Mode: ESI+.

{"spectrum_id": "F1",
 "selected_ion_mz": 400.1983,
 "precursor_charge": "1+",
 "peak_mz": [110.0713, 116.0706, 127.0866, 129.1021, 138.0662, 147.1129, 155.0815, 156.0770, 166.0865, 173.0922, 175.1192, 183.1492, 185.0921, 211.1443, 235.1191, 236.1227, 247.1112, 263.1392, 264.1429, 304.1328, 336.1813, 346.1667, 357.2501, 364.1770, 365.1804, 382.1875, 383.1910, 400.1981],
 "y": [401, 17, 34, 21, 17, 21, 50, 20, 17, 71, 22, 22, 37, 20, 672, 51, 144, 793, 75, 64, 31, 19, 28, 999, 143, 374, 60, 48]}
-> Tentatively NC(Cc1cnc[nH]1)C(=O)N1CCCC1C(=O)NC(Cc1ccccc1)C(=O)O or a related isomer (C20H25N5O4, [M+H]+). Confidence 0.63. RT 1.2 min.
Fragment ions: m/z 400.1981 C20H26N5O4+ (precursor) | m/z 382.1875 C20H24N5O3+ | m/z 364.1770 C20H22N5O2+ | m/z 263.1392 C14H19N2O3+ | m/z 235.1191 C11H15N4O2+ | m/z 173.0922 C7H13N2O3+ | m/z 155.0815 C7H11N2O2+ | m/z 110.0713 C5H8N3+
Candidates for C20H25N5O4 [M+H]+, with the chance of each: NC(Cc1cnc[nH]1)C(=O)N1CCCC1C(=O)NC(Cc1ccccc1)C(=O)O: 0.63 | none of these: 0.37

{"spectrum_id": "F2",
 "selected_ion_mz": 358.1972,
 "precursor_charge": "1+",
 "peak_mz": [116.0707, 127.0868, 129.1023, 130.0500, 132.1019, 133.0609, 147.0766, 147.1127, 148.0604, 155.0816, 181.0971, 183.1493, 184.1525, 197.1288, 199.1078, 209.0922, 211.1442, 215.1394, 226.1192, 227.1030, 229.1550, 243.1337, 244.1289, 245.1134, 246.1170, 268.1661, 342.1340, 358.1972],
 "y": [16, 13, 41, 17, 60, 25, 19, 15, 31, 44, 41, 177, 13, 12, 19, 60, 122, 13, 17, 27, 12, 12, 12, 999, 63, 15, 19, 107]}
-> Tentatively Ile-Pro-Glu, CCC(C)C(N)C(=O)N1CCCC1C(=O)NC(CCC(=O)O)C(=O)O or a related isomer (C16H27N3O6, [M+H]+). Confidence 0.52. RT 1.1 min.
Fragment ions: m/z 358.1972 C16H28N3O6+ (precursor) | m/z 245.1134 C10H17N2O5+ | m/z 211.1442 C11H19N2O2+ | m/z 209.0922 C10H13N2O3+ | m/z 183.1493 C10H19N2O+ | m/z 181.0971 C9H13N2O2+ | m/z 155.0816 C7H11N2O2+ | m/z 132.1019 C6H14NO2+
Candidates for C16H27N3O6 [M+H]+, with the chance of each: Ile-Pro-Glu, CCC(C)C(N)C(=O)N1CCCC1C(=O)NC(CCC(=O)O)C(=O)O: 0.16 | Leu-Pro-Glu, CC(C)CC(N)C(=O)N1CCCC1C(=O)NC(CCC(=O)O)C(=O)O: 0.10 | none of these: 0.74

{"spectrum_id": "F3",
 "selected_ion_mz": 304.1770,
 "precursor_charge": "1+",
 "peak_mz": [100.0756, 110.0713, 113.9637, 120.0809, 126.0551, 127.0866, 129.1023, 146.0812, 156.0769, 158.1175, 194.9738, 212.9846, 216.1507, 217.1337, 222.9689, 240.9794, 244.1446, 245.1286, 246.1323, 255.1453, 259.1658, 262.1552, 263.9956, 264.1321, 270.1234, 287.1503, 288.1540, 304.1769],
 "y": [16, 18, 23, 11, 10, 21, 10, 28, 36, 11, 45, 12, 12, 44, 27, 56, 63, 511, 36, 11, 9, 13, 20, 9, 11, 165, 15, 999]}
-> Tentatively N=C(N)NCCCC1NC(=O)C(Cc2ccccc2)NC1=O or a related isomer (C15H21N5O2, [M+H]+). Likely class: Carboxylic acids and derivatives. Confidence 0.63. RT 1.3 min.
Fragment ions: m/z 304.1769 C15H22N5O2+ (precursor) | m/z 287.1503 C15H19N4O2+ | m/z 245.1286 C14H17N2O2+ | m/z 244.1446 C14H18N3O+ | m/z 217.1337 C13H17N2O+ | m/z 156.0769 C6H10N3O2+ | m/z 127.0866 C6H11N2O+
Candidates for C15H21N5O2 [M+H]+, with the chance of each: N=C(N)NCCCC1NC(=O)C(Cc2ccccc2)NC1=O: 0.63 | none of these: 0.37

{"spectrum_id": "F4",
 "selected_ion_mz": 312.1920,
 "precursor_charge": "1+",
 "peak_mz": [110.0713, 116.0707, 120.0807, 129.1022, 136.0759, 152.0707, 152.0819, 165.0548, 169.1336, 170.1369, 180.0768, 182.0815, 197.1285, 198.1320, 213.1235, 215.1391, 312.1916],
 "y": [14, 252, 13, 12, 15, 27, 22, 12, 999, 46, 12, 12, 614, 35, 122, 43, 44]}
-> Tentatively Pro-Val-Pro, CC(C)C(NC(=O)C1CCCN1)C(=O)N1CCCC1C(=O)O or a related isomer (C15H25N3O4, [M+H]+). Confidence 0.52. RT 1.1 min.
Fragment ions: m/z 312.1916 C15H26N3O4+ (precursor) | m/z 215.1391 C10H19N2O3+ | m/z 213.1235 C10H17N2O3+ | m/z 197.1285 C10H17N2O2+ | m/z 169.1336 C9H17N2O+ | m/z 116.0707 C5H10NO2+
Candidates for C15H25N3O4 [M+H]+, with the chance of each: Pro-Val-Pro, CC(C)C(NC(=O)C1CCCN1)C(=O)N1CCCC1C(=O)O: 0.42 | Val-pro-pro, CC(C)C(N)C(=O)N1CCCC1C(=O)N1CCCC1C(=O)O: 0.11 | none of these: 0.47

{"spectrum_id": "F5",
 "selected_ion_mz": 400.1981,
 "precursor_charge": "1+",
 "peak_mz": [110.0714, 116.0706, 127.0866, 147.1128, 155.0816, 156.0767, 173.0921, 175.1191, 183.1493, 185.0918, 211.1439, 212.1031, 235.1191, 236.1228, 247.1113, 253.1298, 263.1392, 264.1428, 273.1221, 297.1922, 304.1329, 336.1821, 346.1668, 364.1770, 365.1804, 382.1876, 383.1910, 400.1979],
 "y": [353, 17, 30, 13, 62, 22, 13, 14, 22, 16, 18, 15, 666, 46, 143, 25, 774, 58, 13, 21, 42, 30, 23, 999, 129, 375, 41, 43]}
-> Tentatively NC(Cc1cnc[nH]1)C(=O)N1CCCC1C(=O)NC(Cc1ccccc1)C(=O)O or a related isomer (C20H25N5O4, [M+H]+). Confidence 0.63. RT 1.2 min.
Fragment ions: m/z 400.1979 C20H26N5O4+ (precursor) | m/z 382.1876 C20H24N5O3+ | m/z 364.1770 C20H22N5O2+ | m/z 263.1392 C14H19N2O3+ | m/z 235.1191 C11H15N4O2+ | m/z 155.0816 C7H11N2O2+ | m/z 110.0714 C5H8N3+
Candidates for C20H25N5O4 [M+H]+, with the chance of each: NC(Cc1cnc[nH]1)C(=O)N1CCCC1C(=O)NC(Cc1ccccc1)C(=O)O: 0.63 | none of these: 0.37

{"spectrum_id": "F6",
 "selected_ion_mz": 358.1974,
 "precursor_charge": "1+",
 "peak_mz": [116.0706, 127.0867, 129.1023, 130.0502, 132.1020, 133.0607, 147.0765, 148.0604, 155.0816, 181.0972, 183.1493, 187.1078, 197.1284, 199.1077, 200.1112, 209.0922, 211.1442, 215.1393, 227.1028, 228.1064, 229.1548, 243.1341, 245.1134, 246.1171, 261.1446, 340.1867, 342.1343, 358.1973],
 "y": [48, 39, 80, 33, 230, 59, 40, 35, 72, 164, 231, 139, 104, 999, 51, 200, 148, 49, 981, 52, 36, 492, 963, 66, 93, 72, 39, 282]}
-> Tentatively Ile-Pro-Glu, CCC(C)C(N)C(=O)N1CCCC1C(=O)NC(CCC(=O)O)C(=O)O or a related isomer (C16H27N3O6, [M+H]+). Confidence 0.52. RT 1.2 min.
Fragment ions: m/z 358.1973 C16H28N3O6+ (precursor) | m/z 340.1867 C16H26N3O5+ | m/z 261.1446 C11H21N2O5+ | m/z 245.1134 C10H17N2O5+ | m/z 243.1341 C11H19N2O4+ | m/z 227.1028 C10H15N2O4+ | m/z 215.1393 C10H19N2O3+ | m/z 211.1442 C11H19N2O2+ | m/z 209.0922 C10H13N2O3+ | m/z 199.1077 C9H15N2O3+ | m/z 197.1284 C10H17N2O2+ | m/z 187.1078 C8H15N2O3+ | m/z 183.1493 C10H19N2O+ | m/z 181.0972 C9H13N2O2+ | m/z 155.0816 C7H11N2O2+ | m/z 133.0607 C4H9N2O3+ | m/z 132.1020 C6H14NO2+ | m/z 116.0706 C5H10NO2+
Candidates for C16H27N3O6 [M+H]+, with the chance of each: Ile-Pro-Glu, CCC(C)C(N)C(=O)N1CCCC1C(=O)NC(CCC(=O)O)C(=O)O: 0.15 | Leu-Pro-Glu, CC(C)CC(N)C(=O)N1CCCC1C(=O)NC(CCC(=O)O)C(=O)O: 0.10 | none of these: 0.75

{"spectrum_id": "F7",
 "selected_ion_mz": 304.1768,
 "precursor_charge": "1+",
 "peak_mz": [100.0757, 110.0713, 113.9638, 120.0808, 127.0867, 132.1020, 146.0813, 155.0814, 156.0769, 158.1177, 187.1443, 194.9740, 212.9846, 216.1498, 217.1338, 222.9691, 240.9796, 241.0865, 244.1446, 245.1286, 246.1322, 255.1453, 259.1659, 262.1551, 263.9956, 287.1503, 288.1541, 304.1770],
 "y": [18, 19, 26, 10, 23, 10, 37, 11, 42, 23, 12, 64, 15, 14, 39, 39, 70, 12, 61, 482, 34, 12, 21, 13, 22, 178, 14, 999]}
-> Tentatively N=C(N)NCCCC1NC(=O)C(Cc2ccccc2)NC1=O or a related isomer (C15H21N5O2, [M+H]+). Likely class: Carboxylic acids and derivatives. Confidence 0.50. RT 1.2 min.
Fragment ions: m/z 304.1770 C15H22N5O2+ (precursor) | m/z 287.1503 C15H19N4O2+ | m/z 245.1286 C14H17N2O2+ | m/z 244.1446 C14H18N3O+ | m/z 217.1338 C13H17N2O+ | m/z 158.1177 C8H16NO2+ | m/z 156.0769 C6H10N3O2+ | m/z 127.0867 C6H11N2O+ | m/z 110.0713 C5H8N3+
Candidates for C15H21N5O2 [M+H]+, with the chance of each: N=C(N)NCCCC1NC(=O)C(Cc2ccccc2)NC1=O: 0.22 | none of these: 0.78

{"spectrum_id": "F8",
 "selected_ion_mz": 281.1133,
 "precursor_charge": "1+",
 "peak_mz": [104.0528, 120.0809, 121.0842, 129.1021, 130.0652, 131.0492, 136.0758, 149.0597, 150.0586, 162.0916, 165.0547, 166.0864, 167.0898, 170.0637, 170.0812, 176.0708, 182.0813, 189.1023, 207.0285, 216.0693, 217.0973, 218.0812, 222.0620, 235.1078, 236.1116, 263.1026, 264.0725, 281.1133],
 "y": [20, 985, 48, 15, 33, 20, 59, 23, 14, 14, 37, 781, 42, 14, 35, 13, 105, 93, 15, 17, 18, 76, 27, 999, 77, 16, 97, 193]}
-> Likely Asp-Phe, NC(CC(=O)O)C(=O)NC(Cc1ccccc1)C(=O)O or a close isomer (C13H16N2O5, [M+H]+). Confidence 0.85. RT 1.1 min.
Fragment ions: m/z 281.1133 C13H17N2O5+ (precursor) | m/z 235.1078 C12H15N2O3+ | m/z 218.0812 C12H12NO3+ | m/z 189.1023 C11H13N2O+ | m/z 182.0813 C9H12NO3+ | m/z 166.0864 C9H12NO2+ | m/z 136.0758 C8H10NO+ | m/z 120.0809 C8H10N+
Candidates for C13H16N2O5 [M+H]+, with the chance of each: beta-aspartyl-phenylalanine, NC(CC(=O)NC(Cc1ccccc1)C(=O)O)C(=O)O: 0.30 | Asp-Phe, NC(CC(=O)O)C(=O)NC(Cc1ccccc1)C(=O)O: 0.15 | none of these: 0.55

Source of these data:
Source: Pseudomonas sp. OV184
MS platform: Q Exactive
Strain: Pseudomonas sp. OV184
Method: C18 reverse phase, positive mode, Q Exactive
Extract: methanol-water (1:1)
Material: culture supernatant
Medium: R2A
Title: Populus trees 153 microbial isolates
Tags: Populus tree, Plant-microbiome
Repository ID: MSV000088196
